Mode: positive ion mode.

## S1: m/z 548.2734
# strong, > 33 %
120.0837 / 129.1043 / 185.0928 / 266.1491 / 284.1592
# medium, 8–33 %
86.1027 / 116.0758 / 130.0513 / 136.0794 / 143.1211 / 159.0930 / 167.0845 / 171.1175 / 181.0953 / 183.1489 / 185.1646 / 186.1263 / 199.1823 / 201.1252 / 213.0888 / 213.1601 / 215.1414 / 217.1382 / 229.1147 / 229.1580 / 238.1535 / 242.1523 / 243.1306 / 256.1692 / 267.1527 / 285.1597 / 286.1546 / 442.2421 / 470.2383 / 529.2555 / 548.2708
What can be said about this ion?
Fragments with one fitting formula: 171.1175 C13H15+. RT = 219 s

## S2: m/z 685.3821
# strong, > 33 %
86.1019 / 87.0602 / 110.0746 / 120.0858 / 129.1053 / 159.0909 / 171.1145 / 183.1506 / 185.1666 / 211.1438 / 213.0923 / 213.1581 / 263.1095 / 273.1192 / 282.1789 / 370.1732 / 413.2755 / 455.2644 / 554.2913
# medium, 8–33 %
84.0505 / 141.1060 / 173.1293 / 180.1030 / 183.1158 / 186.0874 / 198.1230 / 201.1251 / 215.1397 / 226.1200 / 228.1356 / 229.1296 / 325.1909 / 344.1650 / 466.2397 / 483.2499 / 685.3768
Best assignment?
Unknown. RT = 223 s

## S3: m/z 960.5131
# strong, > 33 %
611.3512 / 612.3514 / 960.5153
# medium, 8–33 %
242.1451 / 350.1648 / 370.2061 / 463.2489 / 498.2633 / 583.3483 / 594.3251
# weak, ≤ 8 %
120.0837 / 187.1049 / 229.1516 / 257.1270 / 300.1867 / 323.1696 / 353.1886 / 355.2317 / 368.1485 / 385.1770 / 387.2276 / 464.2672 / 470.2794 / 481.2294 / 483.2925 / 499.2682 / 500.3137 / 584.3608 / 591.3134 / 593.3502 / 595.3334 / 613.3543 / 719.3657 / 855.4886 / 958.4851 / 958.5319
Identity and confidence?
Tentative composition C47H78NO19+. Estimated probability 0.66. RT = 223 s.
Fragment ions: 323.1696 = C14H27O8+; 368.1485 = C21H22NO5+; 370.2061 = C15H32NO9+; 463.2489 = C29H35O5+; 464.2672 = C25H38NO7+; 481.2294 = C21H37O12+; 498.2633 = C32H36NO4+; 583.3483 = C31H51O10+; 584.3608 = C34H50NO7+; 595.3334 = C28H51O13+; 612.3514 = C32H52O11+•; 960.5153 = precursor

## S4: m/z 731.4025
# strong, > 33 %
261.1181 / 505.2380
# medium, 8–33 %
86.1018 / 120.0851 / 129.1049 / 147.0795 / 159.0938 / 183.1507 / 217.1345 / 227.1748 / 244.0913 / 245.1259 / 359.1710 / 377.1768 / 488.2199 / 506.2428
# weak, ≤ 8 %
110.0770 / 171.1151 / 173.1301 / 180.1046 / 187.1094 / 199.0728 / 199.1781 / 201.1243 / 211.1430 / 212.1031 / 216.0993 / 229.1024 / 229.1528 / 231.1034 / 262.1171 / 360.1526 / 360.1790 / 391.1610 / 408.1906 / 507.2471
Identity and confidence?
Likely formula C35H54N8O9 ([M+H]+, ion C35H55N8O9+). Class: Polypeptides. Estimated probability 0.89. RT = 223 s.
Fragment ions: 199.0728 = C9H7N6+; 201.1243 = C9H17N2O3+; 212.1031 = C9H14N3O3+; 216.0993 = C9H10N7+; 217.1345 = C13H17N2O+; 227.1748 = C12H23N2O2+; 261.1181 = C7H15N7O4+•; 360.1526 = C13H22N5O7+; 360.1790 = C16H22N7O3+; 391.1610 = C18H23N4O6+; 505.2380 = C18H33N8O9+

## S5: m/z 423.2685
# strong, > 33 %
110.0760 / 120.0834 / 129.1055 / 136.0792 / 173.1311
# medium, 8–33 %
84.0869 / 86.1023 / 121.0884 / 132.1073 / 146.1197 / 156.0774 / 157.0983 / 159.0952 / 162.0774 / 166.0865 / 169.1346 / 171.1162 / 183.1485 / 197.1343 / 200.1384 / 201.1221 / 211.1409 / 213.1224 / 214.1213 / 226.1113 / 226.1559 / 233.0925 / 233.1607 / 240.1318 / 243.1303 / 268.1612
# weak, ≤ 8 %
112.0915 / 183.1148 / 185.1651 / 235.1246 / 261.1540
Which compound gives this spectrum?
Fragments with one fitting formula: 171.1162 C13H15+, 169.1346 C9H17N2O+. RT = 214 s

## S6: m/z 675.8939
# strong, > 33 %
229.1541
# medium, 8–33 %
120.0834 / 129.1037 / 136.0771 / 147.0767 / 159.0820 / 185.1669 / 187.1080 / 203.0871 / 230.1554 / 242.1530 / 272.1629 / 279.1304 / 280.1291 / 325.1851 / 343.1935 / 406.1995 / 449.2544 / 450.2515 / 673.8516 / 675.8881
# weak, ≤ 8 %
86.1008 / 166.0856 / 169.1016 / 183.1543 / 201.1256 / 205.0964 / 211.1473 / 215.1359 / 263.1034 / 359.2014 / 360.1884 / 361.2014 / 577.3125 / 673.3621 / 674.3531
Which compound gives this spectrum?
Fragments with one fitting formula: 169.1016 C13H13+, 147.0767 C5H11N2O3+. RT = 222 s

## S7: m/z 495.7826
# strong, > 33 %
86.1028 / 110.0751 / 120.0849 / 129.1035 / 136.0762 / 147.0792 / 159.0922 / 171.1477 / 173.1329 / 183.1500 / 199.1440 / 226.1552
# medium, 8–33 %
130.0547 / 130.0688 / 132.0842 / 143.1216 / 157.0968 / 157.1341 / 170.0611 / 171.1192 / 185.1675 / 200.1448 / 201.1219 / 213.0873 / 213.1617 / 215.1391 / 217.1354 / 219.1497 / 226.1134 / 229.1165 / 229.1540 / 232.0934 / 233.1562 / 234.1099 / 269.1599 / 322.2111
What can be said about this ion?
Fragments with one fitting formula: 173.1329 C13H17+, 159.0922 C10H11N2+, 157.1341 C8H17N2O+, 136.0762 C8H10NO+. RT = 221 s

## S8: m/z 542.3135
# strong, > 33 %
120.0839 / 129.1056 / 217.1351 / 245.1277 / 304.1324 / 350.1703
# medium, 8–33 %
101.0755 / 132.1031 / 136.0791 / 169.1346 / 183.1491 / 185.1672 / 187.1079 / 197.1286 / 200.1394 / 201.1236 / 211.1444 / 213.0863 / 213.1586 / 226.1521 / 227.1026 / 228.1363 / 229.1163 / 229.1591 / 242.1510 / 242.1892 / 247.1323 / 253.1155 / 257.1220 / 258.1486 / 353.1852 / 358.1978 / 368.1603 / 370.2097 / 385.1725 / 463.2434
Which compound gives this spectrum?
Fragments with one fitting formula: 169.1346 C9H17N2O+. RT = 221 s

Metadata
Organism or sample type: Mus musculus
MS platform: maXis 4G
Study design: Mice were gavaged with vehicle or bile acids (glycocholic, taurocholic, a mix of novel phenylalanocholic, leucocholic and tyrosocholic acids, and PLT). Feces, blood and gut and liver tissues were sampled to follow bile acid metabolism and distribution.
Run details: material: stomach; extract: methanol-water (7:3); treatment: taurocholic acid gavage
Data set: Bile acids gavage experiment
